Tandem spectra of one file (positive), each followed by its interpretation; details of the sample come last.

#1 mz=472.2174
127.0755 <2.6>
141.0185 <6.4> "C6H5O4+"
153.0912 <2.4>
165.0911 <100.0> "C10H13O2+"
166.0943 <9.4>
261.1485 <16.7> "C16H21O3+"
262.1516 <3.9>
279.1590 <24.7> "C16H23O4+"
280.1628 <4.3>
Likely alpha-CEHC glucuronide, Cc1c(C)c2c(c(C)c1OC1OC(C(=O)O)C(O)C(O)C1O)CCC(C)(CCC(=O)O)O2 or a close isomer (C22H30O10, [M+NH4]+). Likely class: Organooxygen compounds. Estimated probability 0.86. Observed at 3.3 min.
Chance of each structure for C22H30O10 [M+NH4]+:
alpha-CEHC glucuronide, Cc1c(C)c2c(c(C)c1OC1OC(C(=O)O)C(O)C(O)C1O)CCC(C)(CCC(=O)O)O2 (36%)
other (64%)

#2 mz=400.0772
57.0681 <5.4>
65.0388 <5.0>
67.0544 <5.0> "C5H7+"
71.0857 <8.3> "C5H11+"
78.0340 <11.4> "C5H4N+"
85.0284 <6.5> "C4H5O2+"
91.8895 <7.2>
91.8921 <15.9>
92.0493 <38.1> "C6H6N+"
122.0603 <38.7>
128.9537 <8.9>
140.0710 <15.5>
152.0707 <100.0> "C8H10NO2+ from *Cc1nccc(OC)c1OC"
153.0737 <8.4>
159.0970 <5.2>
160.0178 <5.7>
168.0657 <13.7>
169.0736 <11.6>
170.0810 <15.1>
185.0522 <16.9> "C8H7F2N2O+ from *c1nc2ccc(OC(F)F)cc2[nH]1"
187.9216 <5.8>
188.0276 <6.1>
216.0326 <29.3> "C8H10NO4S+ from *S(=O)(=O)Cc1nccc(OC)c1OC"
250.9238 <6.2>
272.0312 <6.0>
Likely COc1ccnc(CS(=O)(=O)c2nc3ccc(OC(F)F)cc3[nH]2)c1OC (C16H15F2N3O5S, [M+H]+). Likely class: Benzimidazoles. Estimated probability 0.77. Observed at 3.3 min.
Chance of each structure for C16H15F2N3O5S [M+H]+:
COc1ccnc(CS(=O)(=O)c2nc3ccc(OC(F)F)cc3[nH]2)c1OC (77%)
COc1cc[n+]([O-])c(CS(=O)c2nc3ccc(OC(F)F)cc3[nH]2)c1OC (3%)
other (20%)

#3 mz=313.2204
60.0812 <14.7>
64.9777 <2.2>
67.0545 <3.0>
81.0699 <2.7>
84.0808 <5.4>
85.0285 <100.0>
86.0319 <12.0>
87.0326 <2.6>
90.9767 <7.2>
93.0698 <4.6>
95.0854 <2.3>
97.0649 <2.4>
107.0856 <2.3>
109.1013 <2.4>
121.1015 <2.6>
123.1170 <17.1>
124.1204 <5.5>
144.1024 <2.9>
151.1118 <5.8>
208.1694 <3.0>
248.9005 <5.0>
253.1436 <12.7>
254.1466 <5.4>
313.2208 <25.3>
Ion formula probably C17H30NO4+. What was isolated is the M+1 isotope of that ion. Estimated probability 0.54. Observed at 3.4 min.

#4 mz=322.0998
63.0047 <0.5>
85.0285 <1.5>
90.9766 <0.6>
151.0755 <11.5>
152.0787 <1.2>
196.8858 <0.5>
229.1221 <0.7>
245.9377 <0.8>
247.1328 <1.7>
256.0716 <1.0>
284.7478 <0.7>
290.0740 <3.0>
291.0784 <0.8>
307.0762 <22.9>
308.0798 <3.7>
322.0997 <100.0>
Losses from the precursor: CH4O to 290.0740. By mass alone: 85.0285 C4H5O2+. Formula candidates: C19H17NO2P+, score 0.37. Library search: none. Observed at 3.4 min.

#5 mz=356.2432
60.0812 <26.1> "C3H10N+"
71.0858 <100.0> "C5H11+"
72.0891 <5.6>
81.0700 <3.0>
85.0285 <20.1> "C4H5O2+"
90.9766 <2.9>
97.0648 <3.9>
99.0805 <95.2> "C6H11O+"
100.0837 <5.8>
144.1021 <7.4> "C7H14NO2+"
149.1325 <3.9>
167.1431 <23.4> "C11H19O+"
168.1464 <2.8>
213.1490 <2.9>
297.1696 <6.3> "C16H25O5+ loss of C3H9N"
356.2431 <97.8> "C19H34NO5+ precursor"
A weak lead: CAR 12:2;O, C19H33NO5, [M+H]+. Estimated probability 0.82. Observed at 3.4 min.

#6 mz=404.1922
67.0545 <3.3>
81.0700 <5.5> "C6H9+"
85.0285 <4.2> "C4H5O2+"
89.8757 <2.3>
90.9767 <2.4>
91.0541 <4.6> "C7H7+"
93.0699 <7.1> "C7H9+"
105.0700 <4.2> "C8H9+"
107.0857 <4.8> "C8H11+"
111.0443 <2.1>
119.0857 <3.9>
121.1012 <4.5> "C9H13+"
123.1170 <11.1> "C9H15+"
133.1013 <26.6> "C10H13+"
135.0807 <53.0> "C9H11O+"
136.0839 <2.2>
137.0957 <2.5>
147.1171 <6.6> "C11H15+"
149.0960 <2.4>
151.1118 <100.0> "C10H15O+"
152.1149 <10.4>
153.0910 <5.0> "C9H13O2+"
175.1116 <3.0>
177.1278 <2.2>
189.0858 <2.9>
193.1226 <41.9> "C12H17O2+"
194.1262 <5.9>
195.1385 <7.7> "C12H19O2+"
211.1330 <50.0> "C12H19O3+"
212.1363 <6.6>
260.8309 <2.3>
381.3190 <2.5>
Ion formula probably C18H30NO9+. Estimated probability 0.55. Observed at 3.4 min.

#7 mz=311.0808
60.0812 <5.9> "C3H10N+"
68.0498 <3.6> "C4H6N+"
79.0544 <2.4>
85.0285 <87.1> "C4H5O2+"
86.0318 <5.3>
92.0494 <10.5> "C6H6N+"
93.0699 <4.6> "C7H9+"
107.0856 <2.3>
108.0444 <29.1> "C6H6NO+"
109.0478 <2.1>
121.1013 <6.5> "C9H13+"
122.1047 <1.8>
144.1020 <2.4>
149.0963 <4.3> "C10H13O+"
154.0609 <2.0>
155.0690 <4.4>
156.0114 <59.9> "C6H6NO2S+"
156.0768 <63.9> "C6H10N3O2+"
157.0151 <3.7>
157.0801 <3.9>
173.0583 <2.5>
218.0230 <10.4> "C6H8N3O4S+ loss of C6H7N"
230.0797 <2.5>
245.1033 <15.7> "C12H13N4O2+ loss of H2O2S"
246.1066 <2.8>
251.1274 <3.0>
311.0807 <100.0> "C12H15N4O4S+ precursor"
[M+H]+ of C12H14N4O4S; best candidate, uncertain: Sulfadimethoxine, COc1cc(NS(=O)(=O)c2ccc(N)cc2)nc(OC)n1. Likely class: Benzene and substituted derivatives. Estimated probability 0.59. Observed at 3.4 min.
Chance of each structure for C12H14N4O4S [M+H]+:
Sulfadimethoxine, COc1cc(NS(=O)(=O)c2ccc(N)cc2)nc(OC)n1 (59%)
sulphamoprine, COc1cc(OC)nc(NS(=O)(=O)c2ccc(N)cc2)n1 (15%)
Sulfadoxine, COc1ncnc(NS(=O)(=O)c2ccc(N)cc2)c1OC (10%)
other (16%)

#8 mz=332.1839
54.0581 <3.9>
58.8923 <4.9>
60.0812 <13.9> "C3H10N+"
62.0410 <4.2>
67.0852 <4.4>
70.0731 <4.7>
85.0285 <100.0> "C4H5O2+"
86.0320 <7.0>
91.8907 <6.1>
95.0108 <5.1> "C3H4NaO2+"
107.0103 <9.7> "C4H4NaO2+"
111.9008 <5.0>
128.9538 <10.7>
135.1172 <6.8> "C10H15+"
144.1026 <5.4> "C7H14NO2+"
145.0496 <6.2> "C6H9O4+"
153.1276 <7.5> "C10H17O+"
168.1432 <5.3>
241.0510 <5.6>
264.2236 <5.3>
273.1096 <45.1> "C14H18NaO4+ loss of C3H9N"
273.1688 <5.8>
275.1256 <16.4> "C14H20NaO4+ loss of C3H7N"
332.1834 <7.4> "C17H27NNaO4+ precursor"
A weak lead: CAR 10:3, C17H27NO4, [M+Na]+. This ion alone may not settle the call. Estimated probability 0.54. Observed at 3.5 min.

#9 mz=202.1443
84.0443 <4.1> "C4H6NO+"
84.9598 <7.4>
109.0648 <5.1> "C7H9O+ loss of C3H11NO2"
112.1124 <4.9> "C7H14N+ loss of C3H6O3"
114.1279 <100.0> "C7H16N+ loss of C3H4O3"
115.1312 <7.1>
121.1011 <5.6> "C9H13+ loss of CH7NO3"
132.9696 <11.4>
138.0550 <6.7>
156.1384 <18.5> "C9H18NO+ loss of CH2O2"
160.1329 <20.2> "C8H18NO2+ loss of C2H2O"
162.0072 <6.7>
181.1398 <4.2>
185.0615 <4.1>
Likely N-Acetylaminooctanoic acid, CCCCCCC(NC(C)=O)C(=O)O (C10H19NO3, [M+H]+). Likely class: Carboxylic acids and derivatives. Estimated probability 0.71. Observed at 3.5 min.
Chance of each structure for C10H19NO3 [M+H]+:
N-Acetylaminooctanoic acid, CCCCCCC(NC(C)=O)C(=O)O (71%)
other (29%)

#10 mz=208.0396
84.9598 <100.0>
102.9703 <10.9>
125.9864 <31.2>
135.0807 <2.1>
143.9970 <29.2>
Reads as calcium adduct ion (CaC7H10N3O2+). Estimated probability 0.80. Observed at 3.5 min.

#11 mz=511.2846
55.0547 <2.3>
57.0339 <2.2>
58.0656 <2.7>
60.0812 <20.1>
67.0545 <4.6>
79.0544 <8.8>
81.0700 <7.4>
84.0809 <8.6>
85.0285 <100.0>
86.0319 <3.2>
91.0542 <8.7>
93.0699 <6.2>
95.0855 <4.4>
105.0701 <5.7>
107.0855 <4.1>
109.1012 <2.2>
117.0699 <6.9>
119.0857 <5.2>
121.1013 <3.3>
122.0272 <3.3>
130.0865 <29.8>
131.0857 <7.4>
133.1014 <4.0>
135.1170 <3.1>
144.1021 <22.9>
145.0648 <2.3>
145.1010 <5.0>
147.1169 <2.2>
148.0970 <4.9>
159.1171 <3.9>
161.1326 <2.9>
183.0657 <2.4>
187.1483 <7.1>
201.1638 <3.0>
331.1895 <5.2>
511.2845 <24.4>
By mass alone: 145.1010 C11H13+, 144.1021 C7H14NO2+, 131.0857 C10H11+, 130.0865 C6H12NO2+, 119.0857 C9H11+, 117.0699 C9H9+, 105.0701 C8H9+, 93.0699 C7H9+, 91.0542 C7H7+, 85.0285 C4H5O2+, 84.0809 C5H10N+, 81.0700 C6H9+, 79.0544 C6H7+, 60.0812 C3H10N+. Formula candidates: C26H43N2O6S+, score 0.13. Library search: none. Observed at 3.6 min.

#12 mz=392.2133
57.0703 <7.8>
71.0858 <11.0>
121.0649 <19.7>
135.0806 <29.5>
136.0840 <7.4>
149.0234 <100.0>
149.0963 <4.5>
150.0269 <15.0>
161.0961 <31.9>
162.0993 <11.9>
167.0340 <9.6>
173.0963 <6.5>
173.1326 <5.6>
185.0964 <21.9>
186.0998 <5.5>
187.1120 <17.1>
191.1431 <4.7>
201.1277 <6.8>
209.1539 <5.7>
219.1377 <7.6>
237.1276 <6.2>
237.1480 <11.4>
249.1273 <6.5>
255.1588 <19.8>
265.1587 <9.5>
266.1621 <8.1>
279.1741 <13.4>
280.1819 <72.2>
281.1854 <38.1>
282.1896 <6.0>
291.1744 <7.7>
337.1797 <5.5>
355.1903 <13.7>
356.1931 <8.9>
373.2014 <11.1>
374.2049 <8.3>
By mass alone: 173.1326 C13H17+, 135.0806 C9H11O+, 121.0649 C8H9O+, 71.0858 C5H11+, 57.0703 C4H9+. Formula: undetermined. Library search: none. Observed at 3.6 min.

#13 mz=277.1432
54.0072 <5.0>
72.9364 <5.7>
80.9480 <63.7>
90.9767 <15.9>
91.8908 <8.5>
104.0403 <5.8>
110.1520 <7.1>
139.0758 <11.6> "C8H11O2+"
151.0757 <10.1> "C9H11O2+"
154.1762 <6.6>
157.0495 <29.9> "C7H9O4+"
165.0913 <31.4> "C10H13O2+"
189.0912 <17.8> "C12H13O2+ loss of C4H8O2"
189.1279 <8.9> "C13H17O+ loss of C3H4O3"
199.1127 <6.3> "C14H15O+ loss of C2H6O3"
203.1070 <16.8> "C13H15O2+ loss of C3H6O2"
213.1275 <17.7> "C15H17O+ loss of CH2O2 + H2O"
213.1964 <6.8>
213.9231 <8.4>
215.1068 <24.1> "C14H15O2+ loss of C2H6O2"
217.1225 <13.3> "C14H17O2+ loss of C2H4O2"
231.1382 <100.0> "C15H19O2+ loss of CH2O2"
232.1418 <19.3>
241.1222 <34.5> "C16H17O2+ loss of 2 H2O"
249.1123 <7.8> "C14H17O4+ loss of C2H4"
253.8810 <6.9>
259.1327 <65.8> "C16H19O3+ loss of H2O"
260.1360 <10.0>
277.1428 <29.4> "C16H21O4+ precursor"
C16H21O4+; most likely C16H20O4 as [M+H]+. No structure assigned. Estimated probability 0.81. Observed at 3.7 min.
Chance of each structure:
CC(=CCC1=C(C)C(=O)C(C)=C(C)C1=O)CCC(=O)O as [M+H]+ (11%)
CC1=C(C)C(=O)C(CCC2(C)CCC(=O)O2)=C(C)C1=O as [M+H]+ (9%)
Tocopheronic acid, CC1=C(C)C(=O)C(CCC(C)(O)CCC(=O)O)=C(C)C1=O as [M+H-H2O]+ (3%)
other (77%)

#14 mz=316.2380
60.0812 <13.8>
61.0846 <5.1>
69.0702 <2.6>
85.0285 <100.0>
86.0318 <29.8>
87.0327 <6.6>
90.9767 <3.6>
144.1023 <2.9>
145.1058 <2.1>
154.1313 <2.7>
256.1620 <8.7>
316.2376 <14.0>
By mass alone: 85.0285 C4H5O2+, 60.0812 C3H10N+. Formula: undetermined. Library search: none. Observed at 3.8 min.

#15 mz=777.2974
52.9532 <5.2>
66.0863 <6.3>
76.8758 <6.5>
79.0184 <6.3> "C5H3O+"
89.0596 <7.2> "C4H9O2+"
90.9435 <7.2>
91.8914 <8.0>
96.0332 <6.3>
129.1538 <6.7>
199.8102 <8.4>
241.1336 <30.7> "C15H17N2O+"
243.1130 <12.7> "C14H15N2O2+"
285.1237 <22.1> "C16H17N2O3+"
299.1390 <100.0> "C17H19N2O3+"
300.1431 <21.3>
303.1342 <16.1> "C16H19N2O4+"
330.8967 <7.8>
377.9741 <9.9>
475.1706 <42.4> "C23H27N2O9+"
743.3635 <8.1>
775.5024 <8.5>
C39H45N4O13+; most likely C39H44N4O13 as [M+H]+. No structure assigned. Likely class: Tetrapyrroles and derivatives. Estimated probability 0.73. Observed at 3.8 min.

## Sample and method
Source: Homo sapiens
Acquired on: Q Exactive
Preparation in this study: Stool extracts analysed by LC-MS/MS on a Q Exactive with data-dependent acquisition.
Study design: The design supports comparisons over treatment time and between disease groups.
Material: feces
Clinical group: Crohn's disease
Time: week 2
Title: Untargeted Metabolomics Samples UCSD
